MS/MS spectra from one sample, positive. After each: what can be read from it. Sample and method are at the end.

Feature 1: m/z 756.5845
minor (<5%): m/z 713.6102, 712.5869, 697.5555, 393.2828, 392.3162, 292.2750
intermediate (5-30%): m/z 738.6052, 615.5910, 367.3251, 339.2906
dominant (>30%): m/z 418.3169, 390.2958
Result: Best ion formula, uncertain: C43H83NO7P+. Retention 3640 s.

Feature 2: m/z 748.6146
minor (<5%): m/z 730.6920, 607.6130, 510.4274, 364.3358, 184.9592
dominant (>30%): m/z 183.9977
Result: Best ion formula, uncertain: C42H87NO7P+. Another ion of the same compound would help confirm this. Some main peaks are unassigned, so the spectrum may be mixed. Retention 3648 s.

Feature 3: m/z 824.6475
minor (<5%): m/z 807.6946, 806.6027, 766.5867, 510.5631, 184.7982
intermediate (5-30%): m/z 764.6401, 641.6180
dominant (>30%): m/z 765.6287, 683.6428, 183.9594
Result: Best ion formula, uncertain: C48H91NO7P+. A better scan would help confirm this. Retention 3649 s.

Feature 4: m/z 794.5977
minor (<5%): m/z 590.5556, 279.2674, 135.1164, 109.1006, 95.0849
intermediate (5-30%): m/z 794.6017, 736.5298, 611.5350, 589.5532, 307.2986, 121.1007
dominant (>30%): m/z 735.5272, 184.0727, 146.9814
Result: Tentatively the lipid PC O-36:2 (C44H86NO7P, [M+Na]+). Confidence 0.66. Retention 3650 s.
Peak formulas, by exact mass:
  95.0849 C7H11+
  121.1007 C9H13+
  135.1164 C10H15+
  146.9814 C2H5NaO4P+
  279.2674 C19H35O+
  307.2986 C21H39O+
  735.5272 C41H77NaO7P+
  794.6017 C44H86NNaO7P+ precursor

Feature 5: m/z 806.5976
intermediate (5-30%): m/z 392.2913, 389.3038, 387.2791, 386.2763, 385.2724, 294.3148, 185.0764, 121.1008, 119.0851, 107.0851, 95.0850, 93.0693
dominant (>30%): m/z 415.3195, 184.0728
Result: Best ion formula, uncertain: C47H85NO7P+. Confidence 0.69. Retention 3654 s.
Peak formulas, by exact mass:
  93.0693 C7H9+
  95.0850 C7H11+
  107.0851 C8H11+
  119.0851 C9H11+
  121.1008 C9H13+
  184.0728 C5H15NO4P+
  294.3148 C20H40N+
  385.2724 C25H37O3+
  389.3038 C25H41O3+
  392.2913 C20H43NO4P+
  415.3195 C27H43O3+

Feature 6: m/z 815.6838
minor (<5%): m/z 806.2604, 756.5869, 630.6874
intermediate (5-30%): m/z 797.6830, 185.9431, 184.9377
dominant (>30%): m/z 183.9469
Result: Best ion formula, uncertain: C47H94N2O6P+. What was isolated is the M+2 isotope of that ion. Retention 3659 s.

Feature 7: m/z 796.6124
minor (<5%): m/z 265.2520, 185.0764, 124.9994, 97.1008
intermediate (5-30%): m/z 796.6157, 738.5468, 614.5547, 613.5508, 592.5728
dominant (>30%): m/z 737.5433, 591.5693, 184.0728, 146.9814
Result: Best ion formula, uncertain: C44H88NNaO7P+. Confidence 0.80. Retention 3666 s.
Peak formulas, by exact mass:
  146.9814 C2H5NaO4P+
  737.5433 C41H79NaO7P+
  796.6157 C44H88NNaO7P+ precursor

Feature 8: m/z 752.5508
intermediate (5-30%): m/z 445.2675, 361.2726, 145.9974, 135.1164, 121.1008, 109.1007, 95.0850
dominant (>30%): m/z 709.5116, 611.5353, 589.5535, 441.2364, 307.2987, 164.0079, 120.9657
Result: Best ion formula, uncertain: C41H80NNaO7P+. Another ion of the same compound would help confirm this. Confidence 0.75. Retention 3667 s.
Peak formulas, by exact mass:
  95.0850 C7H11+
  109.1007 C8H13+
  121.1008 C9H13+
  135.1164 C10H15+
  145.9974 C2H6NNaO3P+
  164.0079 C2H8NNaO4P+
  307.2987 C21H39O+
  361.2726 C23H37O3+
  441.2364 C21H39NaO6P+
  445.2675 C21H43NaO6P+
  611.5353 C39H72NaO3+
  709.5116 C39H75NaO7P+

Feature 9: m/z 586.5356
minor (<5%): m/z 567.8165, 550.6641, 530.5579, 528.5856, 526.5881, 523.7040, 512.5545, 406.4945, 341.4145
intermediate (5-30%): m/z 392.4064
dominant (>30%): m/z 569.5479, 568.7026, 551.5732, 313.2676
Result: Best ion formula, uncertain: C35H72NO5+. Some main peaks are unassigned, so the spectrum may be mixed. Retention 3669 s.

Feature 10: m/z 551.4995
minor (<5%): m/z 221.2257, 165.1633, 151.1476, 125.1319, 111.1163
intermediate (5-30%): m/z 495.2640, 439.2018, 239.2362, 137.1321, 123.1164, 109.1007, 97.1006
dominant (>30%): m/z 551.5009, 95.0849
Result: Composition C35H67O4+; not identified further. Confidence 1.00. Retention 3670 s.
Peak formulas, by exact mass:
  95.0849 C7H11+
  97.1006 C7H13+
  109.1007 C8H13+
  111.1163 C8H15+
  123.1164 C9H15+
  125.1319 C9H17+
  137.1321 C10H17+
  151.1476 C11H19+
  165.1633 C12H21+
  221.2257 C16H29+
  239.2362 C16H31O+
  551.5009 C35H67O4+ precursor

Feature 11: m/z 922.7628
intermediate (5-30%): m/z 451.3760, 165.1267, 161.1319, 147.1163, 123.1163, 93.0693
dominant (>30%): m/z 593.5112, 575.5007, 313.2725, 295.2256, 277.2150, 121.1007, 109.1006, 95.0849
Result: Best ion formula, uncertain: C55H104NO9+. Retention 3671 s.
Peak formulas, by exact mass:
  93.0693 C7H9+
  95.0849 C7H11+
  109.1006 C8H13+
  121.1007 C9H13+
  123.1163 C9H15+
  147.1163 C11H15+
  161.1319 C12H17+
  165.1267 C11H17O+
  277.2150 C18H29O2+
  295.2256 C18H31O3+
  313.2725 C19H37O3+
  451.3760 C28H51O4+
  575.5007 C37H67O4+
  593.5112 C37H69O5+

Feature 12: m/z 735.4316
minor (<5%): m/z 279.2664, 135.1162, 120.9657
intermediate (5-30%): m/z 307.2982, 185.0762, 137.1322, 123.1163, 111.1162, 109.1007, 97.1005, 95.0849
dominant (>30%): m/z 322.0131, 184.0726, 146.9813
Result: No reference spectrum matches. No formula scored well. Fragments with one fitting formula: 137.1322 C10H17+, 123.1163 C9H15+, 111.1162 C8H15+, 109.1007 C8H13+, 97.1005 C7H13+, 95.0849 C7H11+. Retention 3673 s.

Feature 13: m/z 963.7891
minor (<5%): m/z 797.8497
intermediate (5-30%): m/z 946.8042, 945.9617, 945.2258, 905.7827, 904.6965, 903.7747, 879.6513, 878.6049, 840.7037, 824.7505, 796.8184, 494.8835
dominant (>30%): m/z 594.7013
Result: Best ion formula, uncertain: C57H107N2O9+. Another ion of the same compound would help confirm this. Retention 3678 s.

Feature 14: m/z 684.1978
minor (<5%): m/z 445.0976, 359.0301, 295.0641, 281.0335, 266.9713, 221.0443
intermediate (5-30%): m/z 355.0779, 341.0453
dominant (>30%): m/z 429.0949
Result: Reads as siloxane background ion. Confidence 0.95. Retention 3680 s.

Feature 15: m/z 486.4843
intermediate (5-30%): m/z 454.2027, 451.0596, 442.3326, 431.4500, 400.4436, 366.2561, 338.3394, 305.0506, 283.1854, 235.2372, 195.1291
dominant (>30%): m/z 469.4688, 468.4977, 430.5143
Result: Best ion formula, uncertain: C30H64NO3+. Retention 3682 s.

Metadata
Sample origin: Homo sapiens
Mass spectrometer: LTQ Orbitrap Velos
Run details: treatment: icMERS-CoV infection; method: lipidomics, positive mode; material: Calu-3 2B4 cells; time: 18 hours
Project: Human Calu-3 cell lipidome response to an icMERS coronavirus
